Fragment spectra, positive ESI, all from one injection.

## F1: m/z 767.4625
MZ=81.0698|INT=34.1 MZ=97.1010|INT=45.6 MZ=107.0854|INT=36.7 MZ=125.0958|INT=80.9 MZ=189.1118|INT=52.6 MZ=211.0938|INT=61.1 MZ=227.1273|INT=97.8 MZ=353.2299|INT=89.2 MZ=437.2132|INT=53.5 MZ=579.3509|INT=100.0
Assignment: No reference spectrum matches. Formula: undetermined. Small ions: 107.0854 C8H11+, 97.1010 C7H13+, 81.0698 C6H9+. RT = 6.2 min

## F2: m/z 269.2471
MZ=57.0700|INT=70.2(C4H9+) MZ=69.0699|INT=85.0(C5H9+) MZ=81.0698|INT=91.3(C6H9+) MZ=83.0854|INT=80.7(C6H11+) MZ=95.0854|INT=72.9(C7H11+) MZ=97.1011|INT=65.1(C7H13+) MZ=121.1009|INT=84.1 MZ=135.1167|INT=71.9(C10H15+) MZ=219.2103|INT=65.6(C16H27+ loss of CH6O2) MZ=228.2316|INT=100.0
Assignment: Ion formula C17H33O2+; adduct and structure open. RT = 7.7 min

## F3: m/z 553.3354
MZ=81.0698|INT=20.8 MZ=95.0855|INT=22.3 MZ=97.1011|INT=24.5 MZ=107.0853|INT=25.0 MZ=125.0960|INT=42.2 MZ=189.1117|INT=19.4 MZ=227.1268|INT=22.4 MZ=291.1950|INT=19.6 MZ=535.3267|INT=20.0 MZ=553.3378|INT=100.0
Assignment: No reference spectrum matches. Ranked ion formulas (unconfirmed): C30H49O9+ (score 0.86, explains 96%). If C30H49O9+: fragments: 535.3267 C30H47O8+, 291.1950 C18H27O3+, 227.1268 C12H19O4+, 189.1117 C9H17O4+, 107.0853 C8H11+, 97.1011 C7H13+, 95.0855 C7H11+, 81.0698 C6H9+. RT = 6.1 min

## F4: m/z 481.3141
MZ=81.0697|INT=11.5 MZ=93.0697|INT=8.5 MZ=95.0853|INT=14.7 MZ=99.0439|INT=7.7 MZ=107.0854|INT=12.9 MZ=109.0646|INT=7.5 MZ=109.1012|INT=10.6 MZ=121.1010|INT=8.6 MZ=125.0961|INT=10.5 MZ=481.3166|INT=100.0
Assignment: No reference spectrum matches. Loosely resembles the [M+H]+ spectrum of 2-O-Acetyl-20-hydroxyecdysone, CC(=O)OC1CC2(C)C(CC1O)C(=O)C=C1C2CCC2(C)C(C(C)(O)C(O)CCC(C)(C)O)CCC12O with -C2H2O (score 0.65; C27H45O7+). Ranked ion formulas (unconfirmed): C27H45O7+ (score 0.22, explains 91%). Small ions: 109.1012 C8H13+, 109.0646 C7H9O+, 107.0854 C8H11+, 99.0439 C5H7O2+, 95.0853 C7H11+, 93.0697 C7H9+, 81.0697 C6H9+. RT = 6.3 min

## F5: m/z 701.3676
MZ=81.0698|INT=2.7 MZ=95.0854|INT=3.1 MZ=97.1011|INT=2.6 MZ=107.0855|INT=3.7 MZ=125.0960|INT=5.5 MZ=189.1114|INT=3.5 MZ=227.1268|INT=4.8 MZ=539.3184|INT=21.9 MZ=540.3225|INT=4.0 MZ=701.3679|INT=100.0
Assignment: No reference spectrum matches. Formula: undetermined. Small ions: 107.0855 C8H11+, 97.1011 C7H13+, 95.0854 C7H11+, 81.0698 C6H9+. RT = 6.2 min

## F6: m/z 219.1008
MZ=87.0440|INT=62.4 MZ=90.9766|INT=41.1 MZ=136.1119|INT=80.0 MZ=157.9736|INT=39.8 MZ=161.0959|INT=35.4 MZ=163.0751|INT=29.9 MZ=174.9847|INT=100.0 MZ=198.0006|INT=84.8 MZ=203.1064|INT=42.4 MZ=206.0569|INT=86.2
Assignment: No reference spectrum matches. Formula: undetermined. Small ions: 87.0440 C4H7O2+. RT = 1.9 min

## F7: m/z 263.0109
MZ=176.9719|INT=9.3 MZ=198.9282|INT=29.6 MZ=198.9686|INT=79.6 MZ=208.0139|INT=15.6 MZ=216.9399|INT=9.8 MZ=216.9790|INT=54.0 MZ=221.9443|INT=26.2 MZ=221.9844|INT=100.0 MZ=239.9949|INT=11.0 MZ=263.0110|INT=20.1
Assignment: Reads as inorganic or metal-containing ion. RT = 12.4 min

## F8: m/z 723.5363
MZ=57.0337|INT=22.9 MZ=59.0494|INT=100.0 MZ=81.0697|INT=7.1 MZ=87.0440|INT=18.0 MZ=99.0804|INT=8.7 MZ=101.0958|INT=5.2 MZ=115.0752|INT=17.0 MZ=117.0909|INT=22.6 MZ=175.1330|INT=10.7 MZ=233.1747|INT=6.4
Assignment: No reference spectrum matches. Formula: undetermined. Small ions: 117.0909 C6H13O2+, 115.0752 C6H11O2+, 101.0958 C6H13O+, 99.0804 C6H11O+, 87.0440 C4H7O2+, 81.0697 C6H9+, 59.0494 C3H7O+, 57.0337 C3H5O+. RT = 9.3 min

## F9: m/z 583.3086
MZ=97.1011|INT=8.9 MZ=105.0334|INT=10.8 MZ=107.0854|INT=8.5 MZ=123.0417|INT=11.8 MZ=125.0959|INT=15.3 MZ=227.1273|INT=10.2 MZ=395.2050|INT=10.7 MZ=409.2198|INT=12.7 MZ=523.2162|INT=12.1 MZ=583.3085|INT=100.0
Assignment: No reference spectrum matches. Formula: undetermined. Small ions: 107.0854 C8H11+, 97.1011 C7H13+. RT = 5.1 min

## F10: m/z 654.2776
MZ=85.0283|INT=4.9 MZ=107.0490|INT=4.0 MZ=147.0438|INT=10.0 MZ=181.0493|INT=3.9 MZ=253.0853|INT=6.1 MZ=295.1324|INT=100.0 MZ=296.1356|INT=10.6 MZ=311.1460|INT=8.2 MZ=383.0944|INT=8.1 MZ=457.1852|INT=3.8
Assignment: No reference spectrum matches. Ranked ion formulas (unconfirmed): C35H41N3NaO8+ (score 0.65, explains 94%). If right, neutral C35H41N3O8, [M+Na]+. If C35H41N3NaO8+: peaks explained: 311.1460 C14H24NaO6+, 295.1324 C19H19O3+, 253.0853 C16H13O3+, 147.0438 C9H7O2+, 107.0490 C7H7O+, 85.0283 C4H5O2+. RT = 3.8 min

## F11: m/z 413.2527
MZ=81.0698|INT=57.5(C6H9+) MZ=83.0854|INT=43.3(C6H11+) MZ=97.1011|INT=72.6(C7H13+) MZ=107.0854|INT=35.3(C8H11+) MZ=123.1166|INT=73.9(C9H15+) MZ=125.0959|INT=100.0 MZ=133.1010|INT=44.1(C10H13+) MZ=189.1119|INT=72.3(C9H17O4+) MZ=227.1270|INT=41.2(C12H19O4+) MZ=413.2531|INT=76.5(C22H37O7+ precursor)
Assignment: Tentative composition C22H37O7+. RT = 5.2 min

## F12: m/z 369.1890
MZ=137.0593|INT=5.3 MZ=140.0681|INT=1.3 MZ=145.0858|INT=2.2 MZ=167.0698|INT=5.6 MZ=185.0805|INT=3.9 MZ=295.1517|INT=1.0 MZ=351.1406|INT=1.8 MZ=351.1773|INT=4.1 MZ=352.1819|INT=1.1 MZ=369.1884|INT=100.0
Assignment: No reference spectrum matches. Ranked ion formulas (unconfirmed): C17H30NaO7+ (score 0.21, explains 69%). Precursor loses H2O to 351.1773. Small ions: 145.0858 C7H13O3+. RT = 2.1 min

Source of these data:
Source given for the study: built environment
Acquired on: Q Exactive
Method: C18 positive ESI Q Exactive Plus
Extract: 50% ethanol
Data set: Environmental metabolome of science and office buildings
Keywords: built environment
